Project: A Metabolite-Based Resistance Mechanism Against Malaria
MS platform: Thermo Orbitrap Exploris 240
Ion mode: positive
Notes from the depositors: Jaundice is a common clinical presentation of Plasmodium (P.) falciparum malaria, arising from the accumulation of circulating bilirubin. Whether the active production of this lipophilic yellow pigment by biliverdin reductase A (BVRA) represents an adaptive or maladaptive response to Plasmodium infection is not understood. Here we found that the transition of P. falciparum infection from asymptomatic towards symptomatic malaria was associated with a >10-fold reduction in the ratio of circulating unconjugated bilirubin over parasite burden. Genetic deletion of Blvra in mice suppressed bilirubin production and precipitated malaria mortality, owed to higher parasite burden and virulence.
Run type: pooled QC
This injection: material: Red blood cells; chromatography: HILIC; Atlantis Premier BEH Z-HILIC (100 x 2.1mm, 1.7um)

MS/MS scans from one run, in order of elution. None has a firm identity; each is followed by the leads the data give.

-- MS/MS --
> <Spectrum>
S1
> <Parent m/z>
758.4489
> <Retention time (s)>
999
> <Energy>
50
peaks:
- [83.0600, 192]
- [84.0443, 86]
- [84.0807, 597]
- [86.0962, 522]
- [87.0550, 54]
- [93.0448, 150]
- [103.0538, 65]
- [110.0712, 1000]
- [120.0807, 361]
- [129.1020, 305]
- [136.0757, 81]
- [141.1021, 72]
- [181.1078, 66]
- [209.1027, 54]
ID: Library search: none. No confident formula. Fragments with one fitting formula: 141.1021 C7H13N2O+, 136.0757 C8H10NO+, 129.1020 C6H13N2O+, 120.0807 C8H10N+, 110.0712 C5H8N3+, 103.0538 C8H7+, 93.0448 C5H5N2+, 87.0550 C3H7N2O+, 86.0962 C5H12N+, 84.0807 C5H10N+, 84.0443 C4H6NO+, 83.0600 C4H7N2+. Possible markers: 120.0807 (phenylalanine immonium), 110.0712 (histidine immonium), 86.0962 (leucine or isoleucine immonium). The spectrum may be mixed.

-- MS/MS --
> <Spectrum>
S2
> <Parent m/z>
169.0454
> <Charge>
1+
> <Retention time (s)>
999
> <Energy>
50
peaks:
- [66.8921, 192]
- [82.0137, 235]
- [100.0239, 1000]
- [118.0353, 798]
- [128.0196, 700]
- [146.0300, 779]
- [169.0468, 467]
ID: Reads as magnesium adduct ion (MgC5H9N2O3+).

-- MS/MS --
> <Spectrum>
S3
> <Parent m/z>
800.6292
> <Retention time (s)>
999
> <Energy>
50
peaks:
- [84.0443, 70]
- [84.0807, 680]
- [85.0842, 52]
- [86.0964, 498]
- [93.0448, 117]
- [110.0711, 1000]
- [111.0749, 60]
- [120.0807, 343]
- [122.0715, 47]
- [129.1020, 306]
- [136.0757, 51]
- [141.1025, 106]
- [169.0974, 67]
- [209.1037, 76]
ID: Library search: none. No confident formula. Fragments with one fitting formula: 169.0974 C8H13N2O2+, 141.1025 C7H13N2O+, 136.0757 C8H10NO+, 129.1020 C6H13N2O+, 120.0807 C8H10N+, 110.0711 C5H8N3+, 93.0448 C5H5N2+, 86.0964 C5H12N+, 84.0807 C5H10N+, 84.0443 C4H6NO+. Possible markers: 120.0807 (phenylalanine immonium), 110.0711 (histidine immonium), 86.0964 (leucine or isoleucine immonium). The spectrum may be mixed.

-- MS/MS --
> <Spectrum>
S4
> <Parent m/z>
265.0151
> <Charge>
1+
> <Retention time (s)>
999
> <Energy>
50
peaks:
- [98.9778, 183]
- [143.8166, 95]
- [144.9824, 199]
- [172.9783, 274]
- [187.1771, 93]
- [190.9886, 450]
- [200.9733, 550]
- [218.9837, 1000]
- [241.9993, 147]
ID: Reads as inorganic or metal-containing ion.

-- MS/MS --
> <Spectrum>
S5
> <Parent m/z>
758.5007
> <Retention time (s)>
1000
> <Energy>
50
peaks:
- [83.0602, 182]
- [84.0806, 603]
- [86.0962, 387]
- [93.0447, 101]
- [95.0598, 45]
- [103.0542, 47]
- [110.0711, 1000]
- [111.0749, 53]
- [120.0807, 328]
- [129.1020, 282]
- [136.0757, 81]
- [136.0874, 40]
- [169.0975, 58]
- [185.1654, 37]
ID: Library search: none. No confident formula. Fragments with one fitting formula: 169.0975 C8H13N2O2+, 136.0757 C8H10NO+, 129.1020 C6H13N2O+, 120.0807 C8H10N+, 110.0711 C5H8N3+, 93.0447 C5H5N2+, 86.0962 C5H12N+, 84.0806 C5H10N+, 83.0602 C4H7N2+. Possible markers: 120.0807 (phenylalanine immonium), 110.0711 (histidine immonium), 86.0962 (leucine or isoleucine immonium). The spectrum may be mixed.

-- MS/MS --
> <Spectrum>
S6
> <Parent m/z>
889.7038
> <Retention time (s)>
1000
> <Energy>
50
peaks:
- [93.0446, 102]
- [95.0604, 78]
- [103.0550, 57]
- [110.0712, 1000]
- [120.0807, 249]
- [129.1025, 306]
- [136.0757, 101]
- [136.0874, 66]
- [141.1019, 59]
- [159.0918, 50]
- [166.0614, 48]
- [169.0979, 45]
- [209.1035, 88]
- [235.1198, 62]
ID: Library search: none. No confident formula. Fragments with one fitting formula: 159.0918 C10H11N2+, 141.1019 C7H13N2O+, 136.0757 C8H10NO+, 129.1025 C6H13N2O+, 120.0807 C8H10N+, 110.0712 C5H8N3+, 95.0604 C5H7N2+, 93.0446 C5H5N2+. Possible markers: 120.0807 (phenylalanine immonium), 110.0712 (histidine immonium). The spectrum may be mixed.

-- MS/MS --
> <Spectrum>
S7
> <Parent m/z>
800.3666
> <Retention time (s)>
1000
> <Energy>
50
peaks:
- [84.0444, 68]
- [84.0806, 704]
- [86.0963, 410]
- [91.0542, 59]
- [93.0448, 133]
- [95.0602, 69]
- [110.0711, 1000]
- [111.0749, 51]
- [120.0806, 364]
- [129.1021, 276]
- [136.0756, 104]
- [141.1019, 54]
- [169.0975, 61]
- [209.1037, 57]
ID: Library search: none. No confident formula. Fragments with one fitting formula: 169.0975 C8H13N2O2+, 141.1019 C7H13N2O+, 136.0756 C8H10NO+, 129.1021 C6H13N2O+, 120.0806 C8H10N+, 110.0711 C5H8N3+, 95.0602 C5H7N2+, 93.0448 C5H5N2+, 91.0542 C7H7+, 86.0963 C5H12N+, 84.0806 C5H10N+, 84.0444 C4H6NO+. Possible markers: 120.0806 (phenylalanine immonium), 110.0711 (histidine immonium), 86.0963 (leucine or isoleucine immonium). The spectrum may be mixed.

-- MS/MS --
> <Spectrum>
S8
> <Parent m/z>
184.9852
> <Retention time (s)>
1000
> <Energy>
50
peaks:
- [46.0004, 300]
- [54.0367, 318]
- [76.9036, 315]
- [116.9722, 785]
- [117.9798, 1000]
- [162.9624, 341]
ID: Reads as inorganic or metal-containing ion.

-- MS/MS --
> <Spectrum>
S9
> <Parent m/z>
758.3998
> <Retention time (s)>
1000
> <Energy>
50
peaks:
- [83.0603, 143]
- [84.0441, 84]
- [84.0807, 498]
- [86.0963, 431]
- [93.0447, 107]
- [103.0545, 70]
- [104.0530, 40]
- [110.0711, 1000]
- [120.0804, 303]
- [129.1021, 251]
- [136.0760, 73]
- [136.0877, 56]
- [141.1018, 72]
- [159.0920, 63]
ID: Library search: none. Candidate ion formulas, none certain: C43H56N3O9+ 0.16. Fragments with one fitting formula: 159.0920 C10H11N2+, 141.1018 C7H13N2O+, 136.0760 C8H10NO+, 129.1021 C6H13N2O+, 120.0804 C8H10N+, 110.0711 C5H8N3+, 103.0545 C8H7+, 93.0447 C5H5N2+, 86.0963 C5H12N+, 84.0807 C5H10N+, 84.0441 C4H6NO+, 83.0603 C4H7N2+. Possible markers: 120.0804 (phenylalanine immonium), 110.0711 (histidine immonium), 86.0963 (leucine or isoleucine immonium). The spectrum may be mixed.

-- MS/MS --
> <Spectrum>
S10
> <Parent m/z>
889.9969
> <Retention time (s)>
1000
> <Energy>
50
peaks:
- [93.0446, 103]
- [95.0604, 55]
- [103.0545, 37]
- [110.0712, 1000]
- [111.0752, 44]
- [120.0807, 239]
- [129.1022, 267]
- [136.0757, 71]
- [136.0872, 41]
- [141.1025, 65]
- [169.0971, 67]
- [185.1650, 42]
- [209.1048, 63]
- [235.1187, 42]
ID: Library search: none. No confident formula. Fragments with one fitting formula: 169.0971 C8H13N2O2+, 141.1025 C7H13N2O+, 136.0757 C8H10NO+, 129.1022 C6H13N2O+, 120.0807 C8H10N+, 110.0712 C5H8N3+, 95.0604 C5H7N2+, 93.0446 C5H5N2+. Possible markers: 120.0807 (phenylalanine immonium), 110.0712 (histidine immonium). The spectrum may be mixed.

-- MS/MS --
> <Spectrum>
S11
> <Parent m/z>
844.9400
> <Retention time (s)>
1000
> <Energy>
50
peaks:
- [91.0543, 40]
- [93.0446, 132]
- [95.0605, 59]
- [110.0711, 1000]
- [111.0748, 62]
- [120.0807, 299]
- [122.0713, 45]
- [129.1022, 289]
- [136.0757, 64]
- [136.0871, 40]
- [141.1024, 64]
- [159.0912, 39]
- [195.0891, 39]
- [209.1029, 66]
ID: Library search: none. No confident formula. Fragments with one fitting formula: 141.1024 C7H13N2O+, 136.0757 C8H10NO+, 129.1022 C6H13N2O+, 120.0807 C8H10N+, 110.0711 C5H8N3+, 95.0605 C5H7N2+, 93.0446 C5H5N2+. Possible markers: 120.0807 (phenylalanine immonium), 110.0711 (histidine immonium). The spectrum may be mixed.

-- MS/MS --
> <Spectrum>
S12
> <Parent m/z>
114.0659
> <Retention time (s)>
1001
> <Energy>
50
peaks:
- [44.0494, 1000] C2H6N+ (C2H2N2O lost)
- [68.0494, 65]
- [86.0712, 56] C3H8N3+ (CO lost)
- [114.0664, 987] C4H8N3O+ precursor
ID: Likely Creatinine, CN1CC(=O)NC1=N (C4H7N3O, [M+H]+).
Ranked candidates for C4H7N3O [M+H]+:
  Creatinine, CN1CC(=O)NC1=N: 85%
  none of these: 15%

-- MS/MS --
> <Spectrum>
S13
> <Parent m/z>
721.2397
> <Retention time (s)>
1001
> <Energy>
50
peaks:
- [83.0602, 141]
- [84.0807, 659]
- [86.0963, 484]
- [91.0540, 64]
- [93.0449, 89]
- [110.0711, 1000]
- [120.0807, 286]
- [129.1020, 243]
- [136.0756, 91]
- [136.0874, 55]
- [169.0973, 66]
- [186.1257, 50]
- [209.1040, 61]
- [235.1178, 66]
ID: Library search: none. Candidate ion formulas, none certain: C28H41N4O18+ 0.15. Fragments with one fitting formula: 169.0973 C8H13N2O2+, 136.0756 C8H10NO+, 129.1020 C6H13N2O+, 120.0807 C8H10N+, 110.0711 C5H8N3+, 93.0449 C5H5N2+, 91.0540 C7H7+, 86.0963 C5H12N+, 84.0807 C5H10N+, 83.0602 C4H7N2+. Possible markers: 120.0807 (phenylalanine immonium), 110.0711 (histidine immonium), 86.0963 (leucine or isoleucine immonium). The spectrum may be mixed.

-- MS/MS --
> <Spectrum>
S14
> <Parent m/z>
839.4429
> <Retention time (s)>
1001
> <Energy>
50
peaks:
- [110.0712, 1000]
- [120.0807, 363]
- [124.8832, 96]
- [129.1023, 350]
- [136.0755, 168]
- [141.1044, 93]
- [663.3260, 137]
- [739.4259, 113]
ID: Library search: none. No confident formula. Fragments with one fitting formula: 136.0755 C8H10NO+, 129.1023 C6H13N2O+, 120.0807 C8H10N+, 110.0712 C5H8N3+. Possible markers: 136.0755 (tyrosine immonium), 120.0807 (phenylalanine immonium), 110.0712 (histidine immonium).

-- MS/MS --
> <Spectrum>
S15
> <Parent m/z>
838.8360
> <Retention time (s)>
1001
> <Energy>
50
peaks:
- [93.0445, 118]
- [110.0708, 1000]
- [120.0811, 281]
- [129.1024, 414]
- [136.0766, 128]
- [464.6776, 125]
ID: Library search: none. No confident formula. Fragments with one fitting formula: 129.1024 C6H13N2O+, 120.0811 C8H10N+, 110.0708 C5H8N3+, 93.0445 C5H5N2+. Possible markers: 120.0811 (phenylalanine immonium), 110.0708 (histidine immonium).

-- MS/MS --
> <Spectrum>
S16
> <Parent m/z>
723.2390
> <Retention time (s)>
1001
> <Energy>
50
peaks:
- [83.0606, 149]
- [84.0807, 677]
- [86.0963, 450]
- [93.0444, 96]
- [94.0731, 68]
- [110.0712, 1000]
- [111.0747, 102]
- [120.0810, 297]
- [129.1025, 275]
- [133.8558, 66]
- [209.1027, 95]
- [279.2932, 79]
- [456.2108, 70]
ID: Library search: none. No confident formula. Fragments with one fitting formula: 129.1025 C6H13N2O+, 120.0810 C8H10N+, 110.0712 C5H8N3+, 93.0444 C5H5N2+, 86.0963 C5H12N+, 84.0807 C5H10N+, 83.0606 C4H7N2+. Possible markers: 120.0810 (phenylalanine immonium), 110.0712 (histidine immonium), 86.0963 (leucine or isoleucine immonium).

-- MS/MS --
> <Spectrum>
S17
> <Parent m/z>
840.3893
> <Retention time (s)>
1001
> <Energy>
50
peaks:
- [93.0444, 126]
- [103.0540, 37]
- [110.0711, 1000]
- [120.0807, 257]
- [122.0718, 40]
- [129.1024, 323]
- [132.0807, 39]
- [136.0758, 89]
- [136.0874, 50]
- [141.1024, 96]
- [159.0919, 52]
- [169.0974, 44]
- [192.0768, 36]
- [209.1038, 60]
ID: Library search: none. No confident formula. Fragments with one fitting formula: 159.0919 C10H11N2+, 141.1024 C7H13N2O+, 136.0758 C8H10NO+, 129.1024 C6H13N2O+, 120.0807 C8H10N+, 110.0711 C5H8N3+, 93.0444 C5H5N2+. Possible markers: 120.0807 (phenylalanine immonium), 110.0711 (histidine immonium). The spectrum may be mixed.

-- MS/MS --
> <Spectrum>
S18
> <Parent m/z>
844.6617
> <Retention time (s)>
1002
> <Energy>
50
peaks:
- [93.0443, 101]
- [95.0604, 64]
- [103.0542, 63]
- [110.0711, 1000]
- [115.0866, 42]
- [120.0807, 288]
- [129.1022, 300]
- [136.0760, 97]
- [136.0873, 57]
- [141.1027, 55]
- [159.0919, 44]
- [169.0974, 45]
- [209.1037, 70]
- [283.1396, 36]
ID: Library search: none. No confident formula. Fragments with one fitting formula: 136.0873 C7H10N3+, 136.0760 C8H10NO+, 129.1022 C6H13N2O+, 120.0807 C8H10N+, 110.0711 C5H8N3+, 103.0542 C8H7+, 95.0604 C5H7N2+, 93.0443 C5H5N2+. Possible markers: 120.0807 (phenylalanine immonium), 110.0711 (histidine immonium).

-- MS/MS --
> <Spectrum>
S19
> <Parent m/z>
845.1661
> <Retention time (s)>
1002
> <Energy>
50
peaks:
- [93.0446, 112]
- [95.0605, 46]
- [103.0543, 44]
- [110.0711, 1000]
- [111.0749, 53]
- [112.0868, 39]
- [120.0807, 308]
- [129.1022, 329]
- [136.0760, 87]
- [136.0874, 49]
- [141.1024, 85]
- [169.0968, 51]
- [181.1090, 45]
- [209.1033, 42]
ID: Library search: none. No confident formula. Fragments with one fitting formula: 169.0968 C8H13N2O2+, 141.1024 C7H13N2O+, 136.0760 C8H10NO+, 129.1022 C6H13N2O+, 120.0807 C8H10N+, 110.0711 C5H8N3+, 93.0446 C5H5N2+. Possible markers: 120.0807 (phenylalanine immonium), 110.0711 (histidine immonium). The spectrum may be mixed.

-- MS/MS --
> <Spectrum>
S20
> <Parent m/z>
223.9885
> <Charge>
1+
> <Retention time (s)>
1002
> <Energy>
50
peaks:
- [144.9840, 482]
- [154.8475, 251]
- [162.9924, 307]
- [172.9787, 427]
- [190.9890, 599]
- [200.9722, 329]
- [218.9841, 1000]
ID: Reads as inorganic or metal-containing ion.

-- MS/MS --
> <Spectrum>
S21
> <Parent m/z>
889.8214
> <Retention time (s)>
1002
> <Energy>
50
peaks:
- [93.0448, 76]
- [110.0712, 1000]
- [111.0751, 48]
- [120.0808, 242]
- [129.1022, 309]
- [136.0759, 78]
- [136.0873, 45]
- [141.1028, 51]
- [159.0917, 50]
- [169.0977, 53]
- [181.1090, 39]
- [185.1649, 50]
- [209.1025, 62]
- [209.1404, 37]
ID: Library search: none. No confident formula. Fragments with one fitting formula: 159.0917 C10H11N2+, 136.0759 C8H10NO+, 129.1022 C6H13N2O+, 120.0808 C8H10N+, 110.0712 C5H8N3+, 93.0448 C5H5N2+. Possible markers: 120.0808 (phenylalanine immonium), 110.0712 (histidine immonium).

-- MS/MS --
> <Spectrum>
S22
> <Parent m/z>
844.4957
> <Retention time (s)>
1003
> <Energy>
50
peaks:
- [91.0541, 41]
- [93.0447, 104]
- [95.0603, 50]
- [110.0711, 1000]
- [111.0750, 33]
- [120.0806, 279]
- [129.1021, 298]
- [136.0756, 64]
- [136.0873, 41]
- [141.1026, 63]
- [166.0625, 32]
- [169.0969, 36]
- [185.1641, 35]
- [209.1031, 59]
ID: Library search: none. No confident formula. Fragments with one fitting formula: 141.1026 C7H13N2O+, 136.0756 C8H10NO+, 129.1021 C6H13N2O+, 120.0806 C8H10N+, 110.0711 C5H8N3+, 93.0447 C5H5N2+. Possible markers: 120.0806 (phenylalanine immonium), 110.0711 (histidine immonium). The spectrum may be mixed.

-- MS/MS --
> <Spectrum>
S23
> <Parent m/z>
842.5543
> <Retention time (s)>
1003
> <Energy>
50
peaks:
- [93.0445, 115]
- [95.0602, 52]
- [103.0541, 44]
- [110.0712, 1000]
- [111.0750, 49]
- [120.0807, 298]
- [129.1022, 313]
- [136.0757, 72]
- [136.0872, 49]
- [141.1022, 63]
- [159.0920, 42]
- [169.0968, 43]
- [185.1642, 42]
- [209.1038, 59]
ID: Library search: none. No confident formula. Fragments with one fitting formula: 141.1022 C7H13N2O+, 136.0757 C8H10NO+, 129.1022 C6H13N2O+, 120.0807 C8H10N+, 110.0712 C5H8N3+, 95.0602 C5H7N2+, 93.0445 C5H5N2+. Possible markers: 120.0807 (phenylalanine immonium), 110.0712 (histidine immonium). The spectrum may be mixed.

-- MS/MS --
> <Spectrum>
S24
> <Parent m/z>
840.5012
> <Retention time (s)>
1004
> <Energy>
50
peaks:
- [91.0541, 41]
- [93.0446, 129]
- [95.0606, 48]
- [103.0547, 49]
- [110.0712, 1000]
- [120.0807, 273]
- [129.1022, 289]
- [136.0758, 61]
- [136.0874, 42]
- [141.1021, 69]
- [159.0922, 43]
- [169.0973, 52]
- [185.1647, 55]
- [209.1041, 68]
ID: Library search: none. No confident formula. Fragments with one fitting formula: 169.0973 C8H13N2O2+, 141.1021 C7H13N2O+, 136.0758 C8H10NO+, 129.1022 C6H13N2O+, 120.0807 C8H10N+, 110.0712 C5H8N3+, 93.0446 C5H5N2+. Possible markers: 120.0807 (phenylalanine immonium), 110.0712 (histidine immonium). The spectrum may be mixed.

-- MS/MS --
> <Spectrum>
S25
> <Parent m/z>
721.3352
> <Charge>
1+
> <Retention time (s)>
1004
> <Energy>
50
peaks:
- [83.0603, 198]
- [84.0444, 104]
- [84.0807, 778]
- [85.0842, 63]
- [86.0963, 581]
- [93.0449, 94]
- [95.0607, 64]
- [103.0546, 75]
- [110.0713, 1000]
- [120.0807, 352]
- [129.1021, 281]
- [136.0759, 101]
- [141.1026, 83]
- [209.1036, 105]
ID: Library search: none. Candidate ion formulas, none certain: C43H46N4NaO5+ 0.11. Fragments with one fitting formula: 136.0759 C8H10NO+, 129.1021 C6H13N2O+, 120.0807 C8H10N+, 110.0713 C5H8N3+, 103.0546 C8H7+, 95.0607 C5H7N2+, 93.0449 C5H5N2+, 86.0963 C5H12N+, 84.0807 C5H10N+, 84.0444 C4H6NO+, 83.0603 C4H7N2+. Possible markers: 120.0807 (phenylalanine immonium), 110.0713 (histidine immonium), 86.0963 (leucine or isoleucine immonium). The spectrum may be mixed.

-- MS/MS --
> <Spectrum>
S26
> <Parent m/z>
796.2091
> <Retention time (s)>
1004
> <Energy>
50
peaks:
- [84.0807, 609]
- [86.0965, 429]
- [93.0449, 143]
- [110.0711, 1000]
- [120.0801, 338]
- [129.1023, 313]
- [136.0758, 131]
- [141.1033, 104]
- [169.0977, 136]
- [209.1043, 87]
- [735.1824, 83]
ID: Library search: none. No confident formula. Fragments with one fitting formula: 136.0758 C8H10NO+, 129.1023 C6H13N2O+, 110.0711 C5H8N3+, 93.0449 C5H5N2+, 86.0965 C5H12N+, 84.0807 C5H10N+. Possible markers: 110.0711 (histidine immonium), 86.0965 (leucine or isoleucine immonium), 84.0807 (lysine or pipecolate immonium). The spectrum may be mixed.

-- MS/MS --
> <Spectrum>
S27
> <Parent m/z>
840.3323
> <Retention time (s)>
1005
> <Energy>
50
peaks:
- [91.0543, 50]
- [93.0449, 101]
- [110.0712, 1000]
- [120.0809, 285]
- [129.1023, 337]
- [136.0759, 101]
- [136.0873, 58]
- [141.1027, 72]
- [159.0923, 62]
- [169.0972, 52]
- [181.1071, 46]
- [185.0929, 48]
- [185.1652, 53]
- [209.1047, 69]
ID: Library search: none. No confident formula. Fragments with one fitting formula: 169.0972 C8H13N2O2+, 136.0759 C8H10NO+, 129.1023 C6H13N2O+, 120.0809 C8H10N+, 110.0712 C5H8N3+, 93.0449 C5H5N2+, 91.0543 C7H7+. Possible markers: 120.0809 (phenylalanine immonium), 110.0712 (histidine immonium). The spectrum may be mixed.

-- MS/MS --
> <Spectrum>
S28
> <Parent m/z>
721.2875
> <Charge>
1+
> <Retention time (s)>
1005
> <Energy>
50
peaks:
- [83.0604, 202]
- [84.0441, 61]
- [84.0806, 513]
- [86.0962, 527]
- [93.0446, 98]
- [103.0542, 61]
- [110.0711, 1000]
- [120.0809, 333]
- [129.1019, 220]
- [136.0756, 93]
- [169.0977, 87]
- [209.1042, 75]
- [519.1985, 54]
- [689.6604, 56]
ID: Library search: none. No confident formula. Fragments with one fitting formula: 136.0756 C8H10NO+, 129.1019 C6H13N2O+, 120.0809 C8H10N+, 110.0711 C5H8N3+, 103.0542 C8H7+, 93.0446 C5H5N2+, 86.0962 C5H12N+, 84.0806 C5H10N+, 84.0441 C4H6NO+, 83.0604 C4H7N2+. Possible markers: 120.0809 (phenylalanine immonium), 110.0711 (histidine immonium), 86.0962 (leucine or isoleucine immonium). The spectrum may be mixed.

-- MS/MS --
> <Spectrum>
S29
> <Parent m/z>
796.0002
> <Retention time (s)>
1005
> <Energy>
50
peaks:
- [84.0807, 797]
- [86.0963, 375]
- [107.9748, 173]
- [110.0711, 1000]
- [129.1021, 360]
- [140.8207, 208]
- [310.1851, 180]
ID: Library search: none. No confident formula. Fragments with one fitting formula: 129.1021 C6H13N2O+, 110.0711 C5H8N3+, 86.0963 C5H12N+, 84.0807 C5H10N+. Possible markers: 110.0711 (histidine immonium), 86.0963 (leucine or isoleucine immonium), 84.0807 (lysine or pipecolate immonium). The spectrum may be mixed.
